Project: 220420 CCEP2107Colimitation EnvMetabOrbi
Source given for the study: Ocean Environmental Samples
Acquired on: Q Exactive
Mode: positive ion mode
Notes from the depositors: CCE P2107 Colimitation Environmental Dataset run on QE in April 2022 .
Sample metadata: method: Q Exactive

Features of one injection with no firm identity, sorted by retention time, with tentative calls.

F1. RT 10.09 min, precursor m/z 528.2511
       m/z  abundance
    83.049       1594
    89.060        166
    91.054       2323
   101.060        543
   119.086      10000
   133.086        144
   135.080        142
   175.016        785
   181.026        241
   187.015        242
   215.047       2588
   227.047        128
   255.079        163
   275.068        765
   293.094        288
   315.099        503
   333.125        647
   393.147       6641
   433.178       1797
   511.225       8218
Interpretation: Losses from the precursor: NH3 to 511.225. Best ion formula, uncertain: C29H39NO6P+. Confidence 0.75.

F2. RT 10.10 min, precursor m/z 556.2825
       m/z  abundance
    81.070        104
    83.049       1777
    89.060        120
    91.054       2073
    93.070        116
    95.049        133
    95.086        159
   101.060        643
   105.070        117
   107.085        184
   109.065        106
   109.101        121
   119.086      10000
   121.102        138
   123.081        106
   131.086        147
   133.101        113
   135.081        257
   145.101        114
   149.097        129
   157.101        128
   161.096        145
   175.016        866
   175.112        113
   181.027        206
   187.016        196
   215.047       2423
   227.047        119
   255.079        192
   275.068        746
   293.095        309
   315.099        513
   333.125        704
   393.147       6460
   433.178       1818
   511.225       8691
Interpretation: Losses from the precursor: C2H7N to 511.225. Low-mass fragments fit 119.086 C9H11+, 101.060 C5H9O2+, 91.054 C7H7+, 83.049 C5H7O+. Commonly read as 91.054 (benzyl or tropylium), though other structures fit. Tentative formulas, best first: C31H43NO6P+ 0.44.

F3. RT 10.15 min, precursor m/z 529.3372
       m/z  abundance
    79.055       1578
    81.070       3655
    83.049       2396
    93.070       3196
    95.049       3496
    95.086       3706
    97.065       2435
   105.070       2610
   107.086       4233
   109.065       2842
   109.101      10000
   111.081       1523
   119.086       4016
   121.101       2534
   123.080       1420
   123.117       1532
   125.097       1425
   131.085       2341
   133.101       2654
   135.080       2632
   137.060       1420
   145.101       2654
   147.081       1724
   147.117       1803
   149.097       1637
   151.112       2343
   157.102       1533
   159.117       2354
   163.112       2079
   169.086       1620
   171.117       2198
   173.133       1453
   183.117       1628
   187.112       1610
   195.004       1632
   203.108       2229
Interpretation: Best ion formula, uncertain: C28H49O9+. Confidence 0.51.

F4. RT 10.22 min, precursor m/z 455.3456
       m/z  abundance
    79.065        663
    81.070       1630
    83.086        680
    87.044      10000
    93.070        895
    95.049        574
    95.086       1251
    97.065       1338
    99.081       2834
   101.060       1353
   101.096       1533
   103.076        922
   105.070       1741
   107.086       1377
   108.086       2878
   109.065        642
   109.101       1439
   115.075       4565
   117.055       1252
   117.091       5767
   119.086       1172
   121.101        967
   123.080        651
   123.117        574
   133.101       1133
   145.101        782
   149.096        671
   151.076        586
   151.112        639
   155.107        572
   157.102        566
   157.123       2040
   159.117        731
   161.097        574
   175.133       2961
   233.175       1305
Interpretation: Low-mass fragments fit 157.123 C9H17O2+, 117.091 C6H13O2+, 115.075 C6H11O2+, 105.070 C8H9+, 101.096 C6H13O+, 99.081 C6H11O+, 87.044 C4H7O2+, 81.070 C6H9+.

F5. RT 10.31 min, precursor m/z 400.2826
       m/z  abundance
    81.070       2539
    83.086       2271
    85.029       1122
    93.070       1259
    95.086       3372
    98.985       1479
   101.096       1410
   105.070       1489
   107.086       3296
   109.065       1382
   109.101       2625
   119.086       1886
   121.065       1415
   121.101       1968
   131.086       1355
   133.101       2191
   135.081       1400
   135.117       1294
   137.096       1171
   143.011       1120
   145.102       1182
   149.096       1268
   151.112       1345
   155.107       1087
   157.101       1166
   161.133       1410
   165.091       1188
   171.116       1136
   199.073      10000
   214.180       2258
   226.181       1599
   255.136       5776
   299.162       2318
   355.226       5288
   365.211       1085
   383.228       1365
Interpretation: Losses from the precursor: C2H7N to 355.226. Best ion formula, uncertain: C18H43NO6P+. Confidence 0.53.

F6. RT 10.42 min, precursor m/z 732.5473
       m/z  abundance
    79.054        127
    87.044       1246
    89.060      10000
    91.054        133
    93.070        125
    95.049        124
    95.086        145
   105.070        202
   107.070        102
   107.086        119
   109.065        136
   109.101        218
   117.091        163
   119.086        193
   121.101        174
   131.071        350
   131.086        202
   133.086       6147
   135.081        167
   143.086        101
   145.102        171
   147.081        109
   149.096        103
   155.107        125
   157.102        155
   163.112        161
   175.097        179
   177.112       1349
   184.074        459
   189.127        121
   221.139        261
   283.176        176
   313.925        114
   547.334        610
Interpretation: Tentatively CCCCCCCCCCCCOCCOCCOCCOCCOCCOCCOCCOCCOCCOCCOCCOCCO or a related isomer (C36H74O13, [M+NH4]+). Class: Organooxygen compounds. Confidence 0.58.
Ranked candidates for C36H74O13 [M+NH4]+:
- CCCCCCCCCCCCOCCOCCOCCOCCOCCOCCOCCOCCOCCOCCOCCOCCO: 0.58
- CCCCCCCCCCCCC(O)COCCOCCOCCOCCOCCOCCOCCOCCOCCOCCOCCO: 0.03
- none of these: 0.39

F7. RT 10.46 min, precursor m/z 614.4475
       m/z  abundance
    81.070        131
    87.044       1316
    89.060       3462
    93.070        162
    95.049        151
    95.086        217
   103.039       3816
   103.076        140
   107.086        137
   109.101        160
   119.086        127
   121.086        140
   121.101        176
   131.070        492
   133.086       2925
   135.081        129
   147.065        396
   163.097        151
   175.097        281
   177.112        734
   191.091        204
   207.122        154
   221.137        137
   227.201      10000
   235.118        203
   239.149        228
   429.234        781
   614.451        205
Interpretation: Tentatively CCCCCCCCCCCC(=O)OCCOCCOCCOCCOCCOCCOCCOCCOCCO or a related isomer (C30H60O11, [M+NH4]+). Class: Fatty Acyls. Confidence 0.69.
Ranked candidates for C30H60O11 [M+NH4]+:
- CCCCCCCCCCCC(=O)OCCOCCOCCOCCOCCOCCOCCOCCOCCO: 0.69
- none of these: 0.31

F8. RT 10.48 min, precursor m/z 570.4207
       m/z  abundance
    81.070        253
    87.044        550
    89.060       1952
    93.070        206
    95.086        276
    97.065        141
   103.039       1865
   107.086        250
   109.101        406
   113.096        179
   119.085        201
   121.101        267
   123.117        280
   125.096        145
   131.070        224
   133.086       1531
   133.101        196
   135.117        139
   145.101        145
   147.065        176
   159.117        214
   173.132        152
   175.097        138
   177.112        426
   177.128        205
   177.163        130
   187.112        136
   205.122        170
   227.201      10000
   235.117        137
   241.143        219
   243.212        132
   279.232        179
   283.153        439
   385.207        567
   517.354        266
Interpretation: Tentatively CCCCCCCCCCCC(=O)OCCOCCOCCOCCOCCOCCOCCOCCO or a related isomer (C28H56O10, [M+NH4]+). Class: Fatty Acyls. Confidence 0.69.
Ranked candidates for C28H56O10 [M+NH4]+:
- CCCCCCCCCCCC(=O)OCCOCCOCCOCCOCCOCCOCCOCCO: 0.69
- none of these: 0.31

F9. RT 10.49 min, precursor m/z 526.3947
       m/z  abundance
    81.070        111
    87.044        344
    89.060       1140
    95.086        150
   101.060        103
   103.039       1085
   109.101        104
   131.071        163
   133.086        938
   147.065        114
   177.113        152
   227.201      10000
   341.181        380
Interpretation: Likely CCCCCCCCCCCC(=O)OCCOCCOCCOCCOCCOCCOCCO or a close isomer (C26H52O9, [M+NH4]+). Class: Fatty Acyls. Confidence 0.70.
Ranked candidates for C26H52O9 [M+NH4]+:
- CCCCCCCCCCCC(=O)OCCOCCOCCOCCOCCOCCOCCO: 0.70
- none of these: 0.30

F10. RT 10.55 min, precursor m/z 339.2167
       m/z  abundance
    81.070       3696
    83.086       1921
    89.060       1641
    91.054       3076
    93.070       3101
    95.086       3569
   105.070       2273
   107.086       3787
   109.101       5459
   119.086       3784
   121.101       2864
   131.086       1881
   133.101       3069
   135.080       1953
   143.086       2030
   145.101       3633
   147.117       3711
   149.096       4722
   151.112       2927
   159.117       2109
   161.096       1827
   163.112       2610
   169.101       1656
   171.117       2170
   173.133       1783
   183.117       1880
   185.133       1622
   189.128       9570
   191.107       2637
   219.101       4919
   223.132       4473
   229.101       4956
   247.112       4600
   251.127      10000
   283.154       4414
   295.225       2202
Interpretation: Losses from the precursor: C4H8 to 283.154. Likely formula C19H30O5 ([M+H]+, ion C19H31O5+). Confidence 0.89.

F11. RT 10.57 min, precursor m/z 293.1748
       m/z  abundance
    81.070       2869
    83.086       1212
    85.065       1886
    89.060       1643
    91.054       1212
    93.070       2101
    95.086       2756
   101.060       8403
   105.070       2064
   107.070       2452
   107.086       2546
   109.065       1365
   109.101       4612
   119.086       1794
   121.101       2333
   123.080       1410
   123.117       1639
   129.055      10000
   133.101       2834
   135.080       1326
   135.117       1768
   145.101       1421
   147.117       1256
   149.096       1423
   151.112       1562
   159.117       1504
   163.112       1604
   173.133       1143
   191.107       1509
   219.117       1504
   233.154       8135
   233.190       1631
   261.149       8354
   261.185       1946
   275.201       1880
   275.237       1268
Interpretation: Losses from the precursor: CH4O to 261.149, C2H4O2 to 233.154, C6H10O4 to 147.117. Likely formula C17H24O4 ([M+H]+, ion C17H25O4+). This scan alone may not settle the call. Confidence 0.79.

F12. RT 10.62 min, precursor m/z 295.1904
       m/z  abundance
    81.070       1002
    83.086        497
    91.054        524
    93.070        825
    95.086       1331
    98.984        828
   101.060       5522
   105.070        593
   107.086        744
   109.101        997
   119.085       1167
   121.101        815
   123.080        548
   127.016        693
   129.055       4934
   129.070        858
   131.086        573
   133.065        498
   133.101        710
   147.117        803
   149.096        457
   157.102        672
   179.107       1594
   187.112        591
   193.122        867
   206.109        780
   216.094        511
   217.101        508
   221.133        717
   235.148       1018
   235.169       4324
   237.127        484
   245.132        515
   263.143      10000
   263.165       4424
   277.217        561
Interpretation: Losses from the precursor: CH4O to 263.165, C2H4O2 to 235.169. Likely formula C17H26O4 ([M+H]+, ion C17H27O4+). Confidence 0.91.

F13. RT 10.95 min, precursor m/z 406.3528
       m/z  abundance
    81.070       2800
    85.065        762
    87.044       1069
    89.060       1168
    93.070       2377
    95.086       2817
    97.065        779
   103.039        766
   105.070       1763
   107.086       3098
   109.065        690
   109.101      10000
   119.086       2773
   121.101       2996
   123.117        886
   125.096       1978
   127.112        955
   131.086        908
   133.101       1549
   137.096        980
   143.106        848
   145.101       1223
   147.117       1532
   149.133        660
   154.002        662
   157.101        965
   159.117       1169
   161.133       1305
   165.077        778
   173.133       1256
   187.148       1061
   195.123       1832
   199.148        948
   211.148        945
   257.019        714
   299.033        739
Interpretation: Best ion formula, uncertain: C22H48NO5+. This scan alone may not settle the call. Confidence 0.76.

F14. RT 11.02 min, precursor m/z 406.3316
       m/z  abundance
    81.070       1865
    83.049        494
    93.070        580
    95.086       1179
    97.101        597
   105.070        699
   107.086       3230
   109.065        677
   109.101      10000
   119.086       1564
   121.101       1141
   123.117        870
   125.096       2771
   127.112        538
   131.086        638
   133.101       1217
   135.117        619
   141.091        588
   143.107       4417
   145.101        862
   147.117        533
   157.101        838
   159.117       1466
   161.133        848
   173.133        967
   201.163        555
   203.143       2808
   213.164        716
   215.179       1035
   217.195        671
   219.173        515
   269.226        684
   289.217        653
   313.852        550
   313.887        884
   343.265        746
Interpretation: Likely formula C25H40O3 ([M+NH4]+, ion C25H44NO3+). Confidence 0.86.

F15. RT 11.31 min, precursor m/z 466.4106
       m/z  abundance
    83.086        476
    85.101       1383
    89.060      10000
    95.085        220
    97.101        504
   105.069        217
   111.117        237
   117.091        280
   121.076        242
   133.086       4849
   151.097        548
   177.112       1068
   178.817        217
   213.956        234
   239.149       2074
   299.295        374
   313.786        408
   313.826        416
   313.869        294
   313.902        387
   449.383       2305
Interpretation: Tentatively CCCCCCCCCCCCCCCOCCOCCOCCOCCOCCO or a related isomer (C25H52O6, [M+NH4]+). Class: Organooxygen compounds. Confidence 0.53.
Ranked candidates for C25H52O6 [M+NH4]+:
- CCCCCCCCCCCCCCCOCCOCCOCCOCCOCCO: 0.53
- none of these: 0.47

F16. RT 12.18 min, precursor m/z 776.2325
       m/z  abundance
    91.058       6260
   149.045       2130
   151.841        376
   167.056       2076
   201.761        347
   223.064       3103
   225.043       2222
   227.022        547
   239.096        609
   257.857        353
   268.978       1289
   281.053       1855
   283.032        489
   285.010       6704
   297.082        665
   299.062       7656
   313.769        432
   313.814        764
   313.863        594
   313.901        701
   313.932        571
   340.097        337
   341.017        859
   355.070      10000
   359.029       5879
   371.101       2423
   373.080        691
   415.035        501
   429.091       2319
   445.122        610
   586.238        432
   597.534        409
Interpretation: Low-mass fragments fit 167.056 C6H7N4O2+, 149.045 C5H9O5+.

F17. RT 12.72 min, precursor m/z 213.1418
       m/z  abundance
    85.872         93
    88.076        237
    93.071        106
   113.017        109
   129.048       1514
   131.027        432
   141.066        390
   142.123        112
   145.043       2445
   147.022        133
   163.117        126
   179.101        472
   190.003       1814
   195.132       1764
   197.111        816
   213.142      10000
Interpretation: Losses from the precursor: H2O to 195.132.
